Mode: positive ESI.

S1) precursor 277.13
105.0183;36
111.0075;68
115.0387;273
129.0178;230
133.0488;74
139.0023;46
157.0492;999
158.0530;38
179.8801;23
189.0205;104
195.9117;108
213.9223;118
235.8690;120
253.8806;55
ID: No annotation. Observed at 48 s.

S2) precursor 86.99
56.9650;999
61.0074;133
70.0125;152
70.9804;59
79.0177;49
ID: Likely inorganic or metal-containing ion. Observed at 63 s.

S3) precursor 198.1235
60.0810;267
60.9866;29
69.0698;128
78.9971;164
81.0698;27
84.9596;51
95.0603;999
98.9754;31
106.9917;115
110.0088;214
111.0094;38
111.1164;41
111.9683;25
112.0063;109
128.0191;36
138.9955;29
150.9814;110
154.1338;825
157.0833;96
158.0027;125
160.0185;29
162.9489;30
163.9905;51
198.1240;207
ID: Fragments with one fitting formula: 69.0698 C5H9+, 60.0810 C3H10N+. Observed at 68 s.

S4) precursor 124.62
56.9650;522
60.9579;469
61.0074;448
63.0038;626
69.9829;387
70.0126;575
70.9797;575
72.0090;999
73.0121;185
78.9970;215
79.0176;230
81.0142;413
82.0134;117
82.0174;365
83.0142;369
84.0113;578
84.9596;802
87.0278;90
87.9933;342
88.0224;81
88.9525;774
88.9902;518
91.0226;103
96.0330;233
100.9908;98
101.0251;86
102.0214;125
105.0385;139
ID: No confident match or formula. Observed at 60 s.

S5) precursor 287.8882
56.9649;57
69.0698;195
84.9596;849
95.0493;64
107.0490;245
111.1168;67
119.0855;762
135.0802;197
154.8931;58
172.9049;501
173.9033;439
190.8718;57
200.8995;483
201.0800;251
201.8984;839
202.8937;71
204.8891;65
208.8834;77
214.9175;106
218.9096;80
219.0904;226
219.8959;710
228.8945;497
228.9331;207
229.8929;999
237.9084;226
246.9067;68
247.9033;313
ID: Likely inorganic or metal-containing ion. Observed at 57 s.

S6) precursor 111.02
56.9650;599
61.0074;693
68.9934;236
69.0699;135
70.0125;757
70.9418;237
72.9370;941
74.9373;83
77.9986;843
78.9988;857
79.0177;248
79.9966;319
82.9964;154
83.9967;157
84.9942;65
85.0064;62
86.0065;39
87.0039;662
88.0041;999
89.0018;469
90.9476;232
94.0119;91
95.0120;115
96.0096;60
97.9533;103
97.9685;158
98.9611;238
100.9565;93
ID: Fragments with one fitting formula: 96.0096 C4H2NO2+. Observed at 42 s.

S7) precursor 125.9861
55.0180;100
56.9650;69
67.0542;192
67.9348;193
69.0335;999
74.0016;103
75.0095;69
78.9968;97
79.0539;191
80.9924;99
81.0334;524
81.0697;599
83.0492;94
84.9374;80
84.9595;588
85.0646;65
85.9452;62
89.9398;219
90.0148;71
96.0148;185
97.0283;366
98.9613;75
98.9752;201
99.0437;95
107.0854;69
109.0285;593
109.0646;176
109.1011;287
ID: Unknown. Observed at 80 s.

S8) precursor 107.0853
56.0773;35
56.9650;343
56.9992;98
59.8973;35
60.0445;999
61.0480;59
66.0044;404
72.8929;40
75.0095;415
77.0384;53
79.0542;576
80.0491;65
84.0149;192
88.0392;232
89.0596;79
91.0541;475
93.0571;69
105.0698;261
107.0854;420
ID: Unassigned. Observed at 82 s.

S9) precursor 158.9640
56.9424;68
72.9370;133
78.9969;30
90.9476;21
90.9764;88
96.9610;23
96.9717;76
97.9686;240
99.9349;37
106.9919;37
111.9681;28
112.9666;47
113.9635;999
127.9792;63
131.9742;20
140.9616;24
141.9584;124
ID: Likely inorganic or metal-containing ion. Observed at 67 s.

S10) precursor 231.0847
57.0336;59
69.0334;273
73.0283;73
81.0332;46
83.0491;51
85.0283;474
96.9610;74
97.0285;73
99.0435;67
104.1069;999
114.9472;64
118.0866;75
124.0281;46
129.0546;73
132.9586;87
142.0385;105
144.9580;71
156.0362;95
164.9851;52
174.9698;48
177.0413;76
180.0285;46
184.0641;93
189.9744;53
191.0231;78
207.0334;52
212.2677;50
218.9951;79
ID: Fragments with one fitting formula: 73.0283 C3H5O2+, 57.0336 C3H5O+. Observed at 84 s.

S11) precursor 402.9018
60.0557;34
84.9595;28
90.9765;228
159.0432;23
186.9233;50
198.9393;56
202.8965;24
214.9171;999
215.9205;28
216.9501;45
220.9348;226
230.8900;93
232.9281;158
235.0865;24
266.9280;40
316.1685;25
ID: Likely inorganic or metal-containing ion. Observed at 65 s.

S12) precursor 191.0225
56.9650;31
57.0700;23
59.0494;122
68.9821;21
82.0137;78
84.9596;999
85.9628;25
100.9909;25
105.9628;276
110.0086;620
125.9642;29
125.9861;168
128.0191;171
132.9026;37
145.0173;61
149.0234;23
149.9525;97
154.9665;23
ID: Likely calcium adduct ion: CaC5H11O5+. Observed at 55 s.

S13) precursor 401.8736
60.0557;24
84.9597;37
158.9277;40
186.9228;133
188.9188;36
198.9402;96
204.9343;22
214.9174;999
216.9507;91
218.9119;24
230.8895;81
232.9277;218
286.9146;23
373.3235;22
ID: Likely inorganic or metal-containing ion. Observed at 60 s.

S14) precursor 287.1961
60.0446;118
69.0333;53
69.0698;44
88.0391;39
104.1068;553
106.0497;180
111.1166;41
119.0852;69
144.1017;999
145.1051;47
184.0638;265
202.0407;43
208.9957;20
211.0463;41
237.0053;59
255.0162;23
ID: Possibly a dimer of the ion at 144.1017. Fragments with one fitting formula: 104.1068 C5H14NO+, 60.0446 C2H6NO+. Observed at 81 s.

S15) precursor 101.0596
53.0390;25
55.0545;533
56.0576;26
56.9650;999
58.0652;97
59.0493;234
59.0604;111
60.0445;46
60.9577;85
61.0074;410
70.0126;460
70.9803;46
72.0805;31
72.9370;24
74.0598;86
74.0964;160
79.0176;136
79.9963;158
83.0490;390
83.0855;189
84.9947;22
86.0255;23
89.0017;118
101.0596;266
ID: Fragments with one fitting formula: 59.0604 C2H7N2+, 59.0493 C3H7O+, 55.0545 C4H7+. Observed at 42 s.

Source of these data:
The study covers: Bacteria, Fungi
Mass spectrometer: Q Exactive Plus
Method: reverse phase LC-MS/MS, Q Exactive Plus
Material: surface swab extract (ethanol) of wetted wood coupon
Extract: ethanol swab extract
Study: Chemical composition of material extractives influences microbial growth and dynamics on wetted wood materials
